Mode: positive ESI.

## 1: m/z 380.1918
{111.044, 7} = C6H7O2+;{155.070, 23} = C8H11O3+;{173.081, 100} = C8H13O4+ (piece *CCOC(=O)CCCCC(=O)O);{217.107, 34} = C10H17O5+ (piece *CCOCCOC(=O)CCCCC(=O)O);{345.156, 25}
Interpretation: Likely O=C(O)CCCCC(=O)OCCOCCOC(=O)CCCCC(=O)O (C16H26O9, [M+NH4]+). Class: Carboxylic acids and derivatives. tR 5.7 min.
Chance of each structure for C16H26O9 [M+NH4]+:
0.79 O=C(O)CCCCC(=O)OCCOCCOC(=O)CCCCC(=O)O
0.21 none of these

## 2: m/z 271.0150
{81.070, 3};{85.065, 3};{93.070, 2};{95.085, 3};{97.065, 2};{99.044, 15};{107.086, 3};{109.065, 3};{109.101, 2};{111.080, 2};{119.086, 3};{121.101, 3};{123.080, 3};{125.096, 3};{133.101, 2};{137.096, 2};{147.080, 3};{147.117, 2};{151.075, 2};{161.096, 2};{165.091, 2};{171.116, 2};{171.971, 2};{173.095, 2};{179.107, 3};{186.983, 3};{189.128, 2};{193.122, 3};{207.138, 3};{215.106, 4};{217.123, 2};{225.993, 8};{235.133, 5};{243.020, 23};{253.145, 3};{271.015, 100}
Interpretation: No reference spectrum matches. Formula: undetermined. Losses from the precursor: CO to 243.020, CH3NO to 225.993. tR 5.7 min.

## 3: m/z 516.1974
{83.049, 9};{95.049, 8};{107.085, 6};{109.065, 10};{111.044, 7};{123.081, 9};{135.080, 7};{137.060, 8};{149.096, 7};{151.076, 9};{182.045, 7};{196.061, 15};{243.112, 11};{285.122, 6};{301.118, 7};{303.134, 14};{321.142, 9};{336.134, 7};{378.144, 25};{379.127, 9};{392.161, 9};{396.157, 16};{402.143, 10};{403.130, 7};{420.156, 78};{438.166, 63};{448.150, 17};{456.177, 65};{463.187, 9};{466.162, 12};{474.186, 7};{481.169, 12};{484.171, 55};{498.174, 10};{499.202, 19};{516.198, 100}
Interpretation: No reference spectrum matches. Ranked ion formulas (unconfirmed): C25H30N3O9+ (score 0.20, explains 81%). Losses from the precursor: CH4O to 484.171, C2H4O2 to 456.177. Fragments with one fitting formula: 151.076 C9H11O2+, 149.096 C10H13O+, 137.060 C8H9O2+, 135.080 C9H11O+, 123.081 C8H11O+, 111.044 C6H7O2+, 109.065 C7H9O+, 107.085 C8H11+, 95.049 C6H7O+, 83.049 C5H7O+. tR 5.7 min.

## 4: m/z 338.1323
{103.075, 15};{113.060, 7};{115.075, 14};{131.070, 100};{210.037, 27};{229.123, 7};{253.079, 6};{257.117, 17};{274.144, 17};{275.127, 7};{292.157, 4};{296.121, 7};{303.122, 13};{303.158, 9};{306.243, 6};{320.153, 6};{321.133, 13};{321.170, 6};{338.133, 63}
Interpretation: Likely formula C19H19N3OS ([M+H]+, ion C19H20N3OS+). tR 5.7 min.

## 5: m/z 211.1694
{93.070, 8} = C7H9+;{95.049, 68} = C6H7O+;{99.044, 74} = C5H7O2+;{105.033, 58};{105.070, 6} = C8H9+;{107.085, 12} = C8H11+;{109.065, 18} = C7H9O+;{109.101, 4} = C8H13+;{133.101, 10} = C10H13+ (loss of C3H10O2);{135.080, 16};{137.060, 5};{149.060, 100};{151.112, 14} = C10H15O+ (loss of C3H8O);{153.091, 14} = C9H13O2+ (loss of C4H10);{169.122, 20} = C10H17O2+ (loss of C3H6);{193.122, 5}
Interpretation: Likely formula C13H22O2 ([M+H]+, ion C13H23O2+). tR 5.8 min.

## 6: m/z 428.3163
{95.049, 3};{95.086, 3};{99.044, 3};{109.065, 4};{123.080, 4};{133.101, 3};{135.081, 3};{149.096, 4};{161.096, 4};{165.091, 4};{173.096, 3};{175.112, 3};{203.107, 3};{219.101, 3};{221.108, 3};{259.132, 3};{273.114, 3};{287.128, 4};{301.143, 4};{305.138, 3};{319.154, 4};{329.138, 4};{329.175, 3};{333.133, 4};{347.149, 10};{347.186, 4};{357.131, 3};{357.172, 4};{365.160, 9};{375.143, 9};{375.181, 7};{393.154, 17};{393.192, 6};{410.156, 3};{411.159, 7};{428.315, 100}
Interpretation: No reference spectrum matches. Formula: undetermined. Fragments with one fitting formula: 165.091 C10H13O2+, 149.096 C10H13O+, 135.081 C9H11O+, 133.101 C10H13+, 123.080 C8H11O+, 109.065 C7H9O+, 99.044 C5H7O2+, 95.086 C7H11+, 95.049 C6H7O+. tR 5.8 min.

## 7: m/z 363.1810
{107.086, 14} = C8H11+;{109.065, 16} = C7H9O+;{119.085, 14} = C9H11+;{121.101, 13} = C9H13+;{123.080, 14} = C8H11O+;{135.080, 14} = C9H11O+;{157.101, 15} = C12H13+;{161.096, 14} = C11H13O+;{171.117, 15} = C13H15+;{173.096, 14} = C12H13O+;{187.111, 13} = C13H15O+;{189.091, 13} = C12H13O2+;{199.111, 13} = C14H15O+;{211.112, 15} = C15H15O+;{215.107, 14} = C14H15O2+;{229.122, 19} = C15H17O2+;{253.159, 18} = C18H21O+;{257.117, 22} = C16H17O3+;{257.154, 17} = C17H21O2+;{271.134, 14};{271.169, 14} = C18H23O2+ (loss of C2H4O4);{281.154, 23} = C19H21O2+ (loss of CH6O4);{285.113, 13} = C17H17O4+ (loss of C3H10O2);{285.150, 19};{299.128, 25} = C18H19O4+ (loss of C2H8O2);{299.165, 38} = C19H23O3+ (loss of CH2O2 + H2O);{303.123, 13} = C17H19O5+ (loss of C3H8O);{303.161, 15};{317.139, 28} = C18H21O5+ (loss of C2H6O);{317.176, 24};{327.123, 16};{327.160, 31} = C20H23O4+ (loss of 2 H2O);{331.162, 13};{345.133, 39};{345.171, 52};{363.182, 100} = C20H27O6+ precursor
Interpretation: Likely formula C20H26O6 ([M+H]+, ion C20H27O6+). tR 5.8 min.

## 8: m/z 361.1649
{81.070, 11} = C6H9+;{93.070, 10} = C7H9+;{95.086, 11} = C7H11+;{107.085, 11} = C8H11+;{109.065, 14} = C7H9O+;{119.086, 11} = C9H11+;{135.080, 12} = C9H11O+;{137.133, 10} = C10H17+;{145.102, 12} = C11H13+;{149.096, 11} = C10H13O+;{157.101, 11} = C12H13+;{180.138, 11};{187.112, 11} = C13H15O+;{209.132, 11} = C16H17+;{211.112, 12} = C15H15O+;{213.127, 12} = C15H17O+;{227.106, 10} = C15H15O2+;{227.143, 10} = C16H19O+;{237.128, 12};{241.121, 12};{251.144, 11} = C18H19O+;{255.100, 11};{255.138, 19} = C17H19O2+;{269.154, 20} = C18H21O2+ (loss of C2H4O4);{273.150, 12};{279.138, 12} = C19H19O2+ (loss of CH6O4);{283.134, 15} = C18H19O3+ (loss of C2H6O3);{297.114, 12};{297.149, 31} = C19H21O3+ (loss of CH2O2 + H2O);{301.145, 15};{315.124, 16};{315.160, 32};{325.145, 22};{343.119, 20};{343.155, 62};{361.166, 100} = C20H25O6+ precursor
Interpretation: Likely formula C20H24O6 ([M+H]+, ion C20H25O6+). tR 5.8 min.

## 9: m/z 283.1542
{83.086, 22} = C6H11+;{87.044, 10} = C4H7O2+;{93.070, 6} = C7H9+;{95.049, 9} = C6H7O+;{107.085, 14} = C8H11+;{109.065, 7} = C7H9O+;{109.101, 25} = C8H13+;{111.044, 9} = C6H7O2+;{111.080, 63} = C7H11O+;{113.060, 13} = C6H9O2+;{115.039, 17} = C5H7O3+;{119.085, 6} = C9H11+;{121.101, 5} = C9H13+;{125.096, 12} = C8H13O+;{127.075, 5} = C7H11O2+;{127.112, 44} = C8H15O+;{135.080, 5} = C9H11O+;{139.039, 29} = C7H7O3+;{142.123, 33};{145.101, 7} = C11H13+;{153.091, 13} = C9H13O2+;{159.117, 6} = C12H15+;{163.112, 6} = C11H15O+;{169.122, 36} = C10H17O2+;{170.096, 8};{191.106, 5} = C12H15O2+ (loss of C3H8O3);{195.137, 7} = C12H19O2+ (loss of C3H4O3);{205.122, 11} = C13H17O2+ (loss of C2H6O3);{207.102, 6} = C12H15O3+ (loss of C3H8O2);{219.138, 10} = C14H19O2+ (loss of CH2O2 + H2O);{223.133, 68} = C13H19O3+ (loss of C2H4O2);{237.112, 6} = C13H17O4+ (loss of C2H6O);{237.148, 23} = C14H21O3+ (loss of CH2O2);{247.133, 11} = C15H19O3+ (loss of 2 H2O);{265.143, 100} = C15H21O4+ (loss of H2O);{283.151, 45} = C15H23O5+ precursor
Interpretation: Likely formula C15H22O5 ([M+H]+, ion C15H23O5+). tR 5.8 min.

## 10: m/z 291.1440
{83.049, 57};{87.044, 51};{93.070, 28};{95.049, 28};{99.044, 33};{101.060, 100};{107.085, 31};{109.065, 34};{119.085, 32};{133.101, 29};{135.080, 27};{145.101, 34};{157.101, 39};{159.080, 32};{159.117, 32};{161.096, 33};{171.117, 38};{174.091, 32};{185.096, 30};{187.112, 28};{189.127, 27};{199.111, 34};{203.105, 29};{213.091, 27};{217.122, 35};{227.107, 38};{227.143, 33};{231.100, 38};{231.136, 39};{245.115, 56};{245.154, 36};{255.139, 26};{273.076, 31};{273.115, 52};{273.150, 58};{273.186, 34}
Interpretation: Composition C13H23O7+; not identified further. A better scan would help confirm this. tR 5.8 min.

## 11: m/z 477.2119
{147.080, 11} = C10H11O+;{151.073, 10};{159.081, 10} = C11H11O+;{173.060, 17} = C11H9O2+;{175.075, 15} = C11H11O2+;{187.075, 12} = C12H11O2+;{225.091, 30} = C15H13O2+;{251.107, 48} = C17H15O2+;{253.086, 15} = C16H13O3+;{265.121, 6};{269.116, 11};{279.100, 9};{279.136, 9};{281.116, 7};{293.153, 28} = C20H21O2+;{295.169, 6} = C20H23O2+;{297.111, 10};{307.132, 8};{311.163, 9} = C20H23O3+;{321.149, 37};{325.143, 8} = C20H21O4+;{327.122, 7} = C19H19O5+;{339.159, 27} = C21H23O4+;{343.154, 7} = C20H23O5+;{349.142, 18} = C22H21O4+;{353.137, 14};{367.154, 59} = C22H23O5+;{381.171, 10} = C23H25O5+ (loss of C2H8O4);{385.164, 100} = C22H25O6+ (loss of C3H8O3);{389.159, 17} = C21H25O7+ (loss of C4H8O2);{395.186, 30} = C24H27O5+ (loss of CH6O4);{413.201, 15};{423.180, 16} = C25H27O6+ (loss of 3 H2O);{441.192, 28};{459.203, 86};{477.213, 56} = C25H33O9+ precursor
Interpretation: Likely formula C25H32O9 ([M+H]+, ion C25H33O9+). tR 5.9 min.

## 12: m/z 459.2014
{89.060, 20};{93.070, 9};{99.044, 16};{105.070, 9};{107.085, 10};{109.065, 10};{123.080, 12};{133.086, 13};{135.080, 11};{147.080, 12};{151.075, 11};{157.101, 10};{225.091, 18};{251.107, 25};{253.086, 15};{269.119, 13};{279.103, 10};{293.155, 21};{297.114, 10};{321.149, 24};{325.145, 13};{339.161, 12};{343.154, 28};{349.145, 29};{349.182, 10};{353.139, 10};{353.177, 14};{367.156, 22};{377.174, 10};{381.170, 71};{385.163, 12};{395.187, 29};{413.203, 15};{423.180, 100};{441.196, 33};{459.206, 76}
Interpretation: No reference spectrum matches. Formula: undetermined. Losses from the precursor: 2 H2O to 423.180. Fragments with one fitting formula: 157.101 C12H13+, 151.075 C9H11O2+, 135.080 C9H11O+, 133.086 C6H13O3+, 123.080 C8H11O+, 109.065 C7H9O+, 107.085 C8H11+, 105.070 C8H9+, 99.044 C5H7O2+, 93.070 C7H9+, 89.060 C4H9O2+. Possible markers: 89.060 (polyethylene glycol unit). tR 5.9 min.

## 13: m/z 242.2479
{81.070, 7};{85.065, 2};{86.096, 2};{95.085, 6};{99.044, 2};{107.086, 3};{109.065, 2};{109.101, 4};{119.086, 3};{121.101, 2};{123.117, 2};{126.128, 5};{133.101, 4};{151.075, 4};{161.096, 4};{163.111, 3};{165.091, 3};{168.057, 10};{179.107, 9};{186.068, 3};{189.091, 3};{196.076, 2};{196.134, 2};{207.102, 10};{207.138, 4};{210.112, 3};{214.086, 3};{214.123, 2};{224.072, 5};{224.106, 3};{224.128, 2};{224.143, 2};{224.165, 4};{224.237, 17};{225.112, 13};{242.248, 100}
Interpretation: Likely formula C15H31NO ([M+H]+, ion C15H32NO+). tR 5.9 min.

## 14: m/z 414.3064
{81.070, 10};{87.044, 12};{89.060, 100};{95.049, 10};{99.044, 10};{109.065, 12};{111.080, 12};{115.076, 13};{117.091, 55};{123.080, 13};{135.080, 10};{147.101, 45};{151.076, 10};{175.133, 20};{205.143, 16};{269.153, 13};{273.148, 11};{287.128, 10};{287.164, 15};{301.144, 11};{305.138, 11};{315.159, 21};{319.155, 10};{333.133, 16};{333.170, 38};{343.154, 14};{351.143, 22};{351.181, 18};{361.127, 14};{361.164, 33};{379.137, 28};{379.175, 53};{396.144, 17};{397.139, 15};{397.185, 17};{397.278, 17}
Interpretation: Likely formula C19H40O8 ([M+NH4]+, ion C19H44NO8+). tR 5.9 min.

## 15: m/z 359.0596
{123.024, 17} = C7H4FO+;{274.043, 2} = C15H10ClFNO+ (loss of C3H3NO2);{295.134, 1};{297.059, 27} = C17H11ClFN2+ (loss of CH2O3);{298.067, 2};{313.145, 2};{315.069, 8} = C17H13ClFN2O+ (loss of CO2);{323.128, 1};{341.051, 2};{341.141, 3};{341.180, 1};{359.060, 100} = C18H13ClFN2O3+ precursor
Interpretation: Likely formula C18H12ClFN2O3 ([M+H]+, ion C18H13ClFN2O3+). tR 5.9 min.
Chance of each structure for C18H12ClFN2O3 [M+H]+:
0.10 Cc1ncc(C(=O)O)n1-c1ccc(Cl)cc1C(=O)c1ccccc1F
0.90 none of these

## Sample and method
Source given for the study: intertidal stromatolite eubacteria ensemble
Instrument: Q Exactive
Preparation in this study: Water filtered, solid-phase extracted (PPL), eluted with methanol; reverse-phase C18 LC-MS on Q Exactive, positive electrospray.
Site: S2
Material: pool water (dissolved organic matter)
Setting: stromatolite barrage pool
Method: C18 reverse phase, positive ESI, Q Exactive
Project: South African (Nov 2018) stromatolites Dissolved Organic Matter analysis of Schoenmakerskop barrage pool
